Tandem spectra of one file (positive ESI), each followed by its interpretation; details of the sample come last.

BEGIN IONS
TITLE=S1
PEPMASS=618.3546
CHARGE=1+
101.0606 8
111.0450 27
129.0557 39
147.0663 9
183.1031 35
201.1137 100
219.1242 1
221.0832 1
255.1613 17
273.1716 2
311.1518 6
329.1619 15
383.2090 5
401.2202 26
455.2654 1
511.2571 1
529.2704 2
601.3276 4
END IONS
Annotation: Likely (AA-BD)3 cyclic, O=C1CCCCC(=O)OCCCCOC(=O)CCCCC(=O)OCCCCOC(=O)CCCCC(=O)OCCCCO1 (C30H48O12, [M+NH4]+). Class: Carboxylic acids and derivatives. Confidence 0.82. Elutes at 648 s.
Annotated peaks: 101.0606 C5H9O2+; 111.0450 C6H7O2+; 129.0557 C6H9O3+; 147.0663 C6H11O4+; 183.1031 C10H15O3+; 201.1137 C10H17O4+; 255.1613 C14H23O4+; 311.1518 C16H23O6+; 329.1619 C16H25O7+; 383.2090 C20H31O7+; 401.2202 C20H33O8+
Chance of each structure for C30H48O12 [M+NH4]+: (AA-BD)3 cyclic, O=C1CCCCC(=O)OCCCCOC(=O)CCCCC(=O)OCCCCOC(=O)CCCCC(=O)OCCCCO1 0.82; not listed 0.18

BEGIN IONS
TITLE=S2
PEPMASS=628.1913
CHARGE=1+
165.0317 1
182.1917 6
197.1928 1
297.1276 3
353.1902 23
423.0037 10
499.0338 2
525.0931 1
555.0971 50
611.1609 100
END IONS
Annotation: Not annotated. Elutes at 634 s.

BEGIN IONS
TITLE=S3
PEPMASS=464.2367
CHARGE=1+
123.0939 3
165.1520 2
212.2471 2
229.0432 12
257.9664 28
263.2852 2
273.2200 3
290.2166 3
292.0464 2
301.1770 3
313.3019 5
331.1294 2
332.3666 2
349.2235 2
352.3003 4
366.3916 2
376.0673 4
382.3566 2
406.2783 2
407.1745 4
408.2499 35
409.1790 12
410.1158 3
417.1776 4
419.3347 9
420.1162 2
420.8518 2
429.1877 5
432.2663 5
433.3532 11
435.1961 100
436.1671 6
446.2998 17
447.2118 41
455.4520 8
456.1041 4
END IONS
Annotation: Tentative composition C30H30N3O2+. Confidence 0.59. Elutes at 605 s.
Annotated peaks: 435.1961 C28H25N3O2+•; 447.2118 C30H27N2O2+ (loss of NH3)

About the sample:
Sample origin: Mus musculus
MS platform: LTQ Orbitrap Velos
Preparation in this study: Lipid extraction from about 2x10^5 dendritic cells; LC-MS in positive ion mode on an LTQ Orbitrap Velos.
Sample metadata: treatment: West Nile virus wild type (WNV-NY); material: dendritic cells; method: lipidomics, positive mode, LTQ Orbitrap Velos; time: 8 h
Data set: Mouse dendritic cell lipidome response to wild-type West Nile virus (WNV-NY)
Keywords: omics, proteomics, West Nile virus
